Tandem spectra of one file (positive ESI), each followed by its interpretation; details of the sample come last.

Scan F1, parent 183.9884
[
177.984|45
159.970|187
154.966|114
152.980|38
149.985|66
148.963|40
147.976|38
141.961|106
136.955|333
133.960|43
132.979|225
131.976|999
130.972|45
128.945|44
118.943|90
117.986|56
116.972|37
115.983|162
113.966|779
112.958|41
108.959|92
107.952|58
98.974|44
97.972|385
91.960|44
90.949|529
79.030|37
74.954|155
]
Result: Likely inorganic or metal-containing ion. It comes off at 5.5 min.

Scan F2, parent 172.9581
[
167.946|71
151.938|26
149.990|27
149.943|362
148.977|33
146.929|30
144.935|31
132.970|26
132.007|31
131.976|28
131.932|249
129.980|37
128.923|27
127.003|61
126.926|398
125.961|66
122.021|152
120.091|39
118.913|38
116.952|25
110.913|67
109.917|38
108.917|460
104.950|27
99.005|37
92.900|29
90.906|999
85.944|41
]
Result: Likely inorganic or metal-containing ion. It comes off at 5.7 min.

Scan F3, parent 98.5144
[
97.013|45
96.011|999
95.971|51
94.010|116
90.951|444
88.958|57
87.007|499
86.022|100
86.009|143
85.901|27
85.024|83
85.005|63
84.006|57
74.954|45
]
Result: No confident match or formula. It comes off at 5.3 min.

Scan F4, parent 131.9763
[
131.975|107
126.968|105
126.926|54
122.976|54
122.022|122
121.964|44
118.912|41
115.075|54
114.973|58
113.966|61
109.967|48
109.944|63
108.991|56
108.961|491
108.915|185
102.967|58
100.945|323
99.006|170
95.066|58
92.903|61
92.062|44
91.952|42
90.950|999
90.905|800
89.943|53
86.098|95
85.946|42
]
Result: Likely inorganic or metal-containing ion. It comes off at 4.9 min.

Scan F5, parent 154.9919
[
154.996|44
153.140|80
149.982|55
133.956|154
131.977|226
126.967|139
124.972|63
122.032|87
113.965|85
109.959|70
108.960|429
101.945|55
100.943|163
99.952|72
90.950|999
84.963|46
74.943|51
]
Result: Likely inorganic or metal-containing ion. It comes off at 5.8 min.

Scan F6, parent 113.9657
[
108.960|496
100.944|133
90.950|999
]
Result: Probably not a sample metabolite as such: iron adduct ion, FeC2H4NO+. It comes off at 5.4 min.

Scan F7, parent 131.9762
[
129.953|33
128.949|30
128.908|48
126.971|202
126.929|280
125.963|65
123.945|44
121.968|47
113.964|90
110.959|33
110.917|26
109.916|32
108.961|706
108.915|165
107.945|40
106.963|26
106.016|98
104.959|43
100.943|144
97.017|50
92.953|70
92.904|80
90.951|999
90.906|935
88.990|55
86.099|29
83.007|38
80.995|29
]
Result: Likely inorganic or metal-containing ion. It comes off at 5.5 min.

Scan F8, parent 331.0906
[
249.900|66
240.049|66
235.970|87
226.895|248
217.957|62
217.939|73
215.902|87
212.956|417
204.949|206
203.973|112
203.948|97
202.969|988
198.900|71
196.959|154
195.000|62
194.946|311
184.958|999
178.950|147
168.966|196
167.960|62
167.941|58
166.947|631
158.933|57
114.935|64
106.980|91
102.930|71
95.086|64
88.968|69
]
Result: Probably not a sample metabolite as such: iron adduct ion, FeC13H25NO3S+. It comes off at 5.4 min.

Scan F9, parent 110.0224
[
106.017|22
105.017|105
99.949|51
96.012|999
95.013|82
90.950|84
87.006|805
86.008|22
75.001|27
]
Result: No confident match or formula. It comes off at 5.2 min.

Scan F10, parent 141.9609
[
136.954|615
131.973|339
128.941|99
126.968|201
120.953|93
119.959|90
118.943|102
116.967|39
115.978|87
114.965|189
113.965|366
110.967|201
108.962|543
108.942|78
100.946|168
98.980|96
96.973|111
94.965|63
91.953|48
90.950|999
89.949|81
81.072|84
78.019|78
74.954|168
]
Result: Likely inorganic or metal-containing ion. It comes off at 5.0 min.

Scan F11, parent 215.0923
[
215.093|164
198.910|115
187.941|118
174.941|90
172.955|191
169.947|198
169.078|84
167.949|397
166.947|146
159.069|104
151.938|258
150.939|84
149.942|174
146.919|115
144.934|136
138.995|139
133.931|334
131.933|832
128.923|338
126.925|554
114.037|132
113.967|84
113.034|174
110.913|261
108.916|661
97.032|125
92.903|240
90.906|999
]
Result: Likely inorganic or metal-containing ion. It comes off at 6.3 min.

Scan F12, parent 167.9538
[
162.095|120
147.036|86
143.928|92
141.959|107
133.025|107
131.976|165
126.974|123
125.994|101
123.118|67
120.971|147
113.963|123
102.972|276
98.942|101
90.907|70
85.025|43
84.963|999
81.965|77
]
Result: Losses from the precursor: HCl to 131.976. It comes off at 6.4 min.

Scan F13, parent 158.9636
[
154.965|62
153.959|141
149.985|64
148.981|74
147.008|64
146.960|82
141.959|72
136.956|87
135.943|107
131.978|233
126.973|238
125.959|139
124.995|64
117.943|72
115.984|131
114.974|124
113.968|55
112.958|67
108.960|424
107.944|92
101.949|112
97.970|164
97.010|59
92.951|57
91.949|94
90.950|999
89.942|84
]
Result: Likely inorganic or metal-containing ion. It comes off at 4.8 min.

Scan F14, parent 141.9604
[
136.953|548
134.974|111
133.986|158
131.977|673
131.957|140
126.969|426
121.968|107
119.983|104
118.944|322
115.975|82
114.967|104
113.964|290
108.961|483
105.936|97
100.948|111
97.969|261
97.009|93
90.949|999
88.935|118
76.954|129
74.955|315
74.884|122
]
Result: Likely inorganic or metal-containing ion. It comes off at 5.5 min.

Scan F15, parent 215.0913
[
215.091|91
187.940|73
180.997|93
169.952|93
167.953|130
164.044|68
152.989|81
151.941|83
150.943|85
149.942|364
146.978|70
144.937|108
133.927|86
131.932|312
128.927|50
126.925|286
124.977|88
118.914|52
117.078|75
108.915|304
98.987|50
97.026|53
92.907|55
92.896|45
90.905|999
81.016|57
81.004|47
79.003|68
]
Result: Likely inorganic or metal-containing ion. It comes off at 5.7 min.

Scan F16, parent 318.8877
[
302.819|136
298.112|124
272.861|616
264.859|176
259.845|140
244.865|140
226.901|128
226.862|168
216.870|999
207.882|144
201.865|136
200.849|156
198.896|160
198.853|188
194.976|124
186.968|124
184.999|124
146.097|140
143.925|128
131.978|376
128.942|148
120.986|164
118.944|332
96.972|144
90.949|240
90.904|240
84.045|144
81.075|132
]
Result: Unknown. It comes off at 6.3 min.

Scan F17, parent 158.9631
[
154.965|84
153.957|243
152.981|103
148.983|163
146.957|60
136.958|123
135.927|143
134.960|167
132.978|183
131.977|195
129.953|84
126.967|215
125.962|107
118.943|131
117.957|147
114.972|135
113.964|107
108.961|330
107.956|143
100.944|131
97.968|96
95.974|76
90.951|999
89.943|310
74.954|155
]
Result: Likely inorganic or metal-containing ion. It comes off at 5.4 min.

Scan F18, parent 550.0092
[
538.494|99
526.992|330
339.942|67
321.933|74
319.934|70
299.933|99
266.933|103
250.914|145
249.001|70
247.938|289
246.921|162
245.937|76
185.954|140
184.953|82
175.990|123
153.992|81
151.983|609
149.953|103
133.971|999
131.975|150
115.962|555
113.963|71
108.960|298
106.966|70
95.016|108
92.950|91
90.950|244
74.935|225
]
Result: Likely inorganic or metal-containing ion. It comes off at 5.3 min.

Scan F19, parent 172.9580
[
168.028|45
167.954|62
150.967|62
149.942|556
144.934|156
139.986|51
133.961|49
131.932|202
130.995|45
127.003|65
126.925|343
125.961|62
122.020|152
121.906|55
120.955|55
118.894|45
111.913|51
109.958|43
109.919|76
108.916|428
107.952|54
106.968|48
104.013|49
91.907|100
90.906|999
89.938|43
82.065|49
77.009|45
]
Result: Likely inorganic or metal-containing ion. It comes off at 5.1 min.

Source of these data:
The study covers: Mus musculus, Trypanosoma cruzi
Instrument: maXis
Dataset: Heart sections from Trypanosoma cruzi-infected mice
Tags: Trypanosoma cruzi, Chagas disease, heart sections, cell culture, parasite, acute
